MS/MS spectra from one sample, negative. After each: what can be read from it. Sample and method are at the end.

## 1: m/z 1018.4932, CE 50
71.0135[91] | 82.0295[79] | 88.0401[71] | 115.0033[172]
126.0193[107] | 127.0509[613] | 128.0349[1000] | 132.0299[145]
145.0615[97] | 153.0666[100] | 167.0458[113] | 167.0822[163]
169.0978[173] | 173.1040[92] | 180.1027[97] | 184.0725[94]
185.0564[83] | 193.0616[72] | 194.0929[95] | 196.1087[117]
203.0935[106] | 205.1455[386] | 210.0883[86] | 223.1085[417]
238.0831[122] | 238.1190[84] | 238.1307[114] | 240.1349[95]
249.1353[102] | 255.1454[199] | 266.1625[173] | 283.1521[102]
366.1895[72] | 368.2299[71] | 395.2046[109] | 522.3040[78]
Low-mass fragments fit 173.1040 C6H13N4O2-, 169.0978 C8H13N2O2-, 167.0822 C8H11N2O2-, 153.0666 C7H9N2O2-, 145.0615 C5H9N2O3-, 128.0349 C5H6NO3-, 127.0509 C5H7N2O2-, 126.0193 C5H4NO3-, 115.0033 C4H3O4-, 88.0401 C3H6NO2-, 82.0295 C4H4NO-, 71.0135 C3H3O2-.

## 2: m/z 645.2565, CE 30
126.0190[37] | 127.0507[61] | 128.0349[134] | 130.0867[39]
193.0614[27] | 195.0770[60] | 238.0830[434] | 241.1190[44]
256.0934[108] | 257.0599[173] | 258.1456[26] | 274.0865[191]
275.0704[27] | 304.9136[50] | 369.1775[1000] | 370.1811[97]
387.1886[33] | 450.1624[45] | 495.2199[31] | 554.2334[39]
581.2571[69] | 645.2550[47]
Low-mass fragments fit 128.0349 C5H6NO3-, 127.0507 C5H7N2O2-.

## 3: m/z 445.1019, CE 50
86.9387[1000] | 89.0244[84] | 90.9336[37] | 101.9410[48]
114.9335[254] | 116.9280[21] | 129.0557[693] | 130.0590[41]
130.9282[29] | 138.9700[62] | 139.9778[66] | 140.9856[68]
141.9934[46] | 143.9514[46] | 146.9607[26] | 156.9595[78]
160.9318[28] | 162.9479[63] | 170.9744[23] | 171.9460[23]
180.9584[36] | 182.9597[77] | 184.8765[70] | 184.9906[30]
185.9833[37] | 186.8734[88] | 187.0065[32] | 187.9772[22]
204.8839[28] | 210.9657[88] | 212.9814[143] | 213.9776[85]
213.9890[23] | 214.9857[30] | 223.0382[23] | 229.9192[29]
Low-mass fragments fit 129.0557 C6H9O3-, 89.0244 C3H5O3-.

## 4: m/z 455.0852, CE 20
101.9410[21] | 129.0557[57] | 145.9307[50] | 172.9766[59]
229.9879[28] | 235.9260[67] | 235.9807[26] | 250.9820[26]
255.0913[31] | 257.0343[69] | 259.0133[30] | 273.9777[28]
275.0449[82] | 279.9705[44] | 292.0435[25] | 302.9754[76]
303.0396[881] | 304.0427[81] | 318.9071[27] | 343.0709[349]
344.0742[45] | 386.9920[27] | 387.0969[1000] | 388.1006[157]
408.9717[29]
Low-mass fragments fit 129.0557 C6H9O3-. Ranked ion formulas (unconfirmed): C16H23O13S- 0.15.

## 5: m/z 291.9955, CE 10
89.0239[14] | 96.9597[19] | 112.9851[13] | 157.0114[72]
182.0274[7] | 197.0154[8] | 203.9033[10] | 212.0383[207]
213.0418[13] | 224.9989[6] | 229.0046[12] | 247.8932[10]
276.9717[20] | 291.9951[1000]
Ion C9H10NO6S2-, likely [M-H]- of C9H11NO6S2; structure open. Confidence 0.88.
Annotated peaks: 291.9951 C9H10NO6S2- precursor; 212.0383 C9H10NO3S- (loss of SO3); 96.9597 HO4S-; 89.0239 C3H5O3-

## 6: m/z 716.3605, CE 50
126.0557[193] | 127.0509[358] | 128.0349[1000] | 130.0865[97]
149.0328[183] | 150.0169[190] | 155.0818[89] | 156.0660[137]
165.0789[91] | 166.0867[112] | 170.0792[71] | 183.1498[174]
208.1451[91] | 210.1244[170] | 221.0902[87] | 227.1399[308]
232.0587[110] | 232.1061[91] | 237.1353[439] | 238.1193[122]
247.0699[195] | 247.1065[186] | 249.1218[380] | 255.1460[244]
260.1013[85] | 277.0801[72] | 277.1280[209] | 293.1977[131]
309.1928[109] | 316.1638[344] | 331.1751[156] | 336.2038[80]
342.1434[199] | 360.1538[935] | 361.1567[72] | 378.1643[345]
Low-mass fragments fit 128.0349 C5H6NO3-, 127.0509 C5H7N2O2-, 126.0557 C6H8NO2-.

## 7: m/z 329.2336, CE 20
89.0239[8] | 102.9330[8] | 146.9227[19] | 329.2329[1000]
Tentative composition C18H33O5-.

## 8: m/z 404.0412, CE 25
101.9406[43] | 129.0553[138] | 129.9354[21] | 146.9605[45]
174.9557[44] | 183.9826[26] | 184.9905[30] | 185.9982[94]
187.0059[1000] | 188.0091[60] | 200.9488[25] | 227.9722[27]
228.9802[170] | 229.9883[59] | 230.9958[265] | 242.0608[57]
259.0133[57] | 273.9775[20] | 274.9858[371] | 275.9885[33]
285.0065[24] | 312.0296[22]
Low-mass fragments fit 129.0553 C6H9O3-. Ranked ion formulas (unconfirmed): C13H14N3O10S- 0.09.

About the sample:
Species named by the depositors: Homo sapiens
Title: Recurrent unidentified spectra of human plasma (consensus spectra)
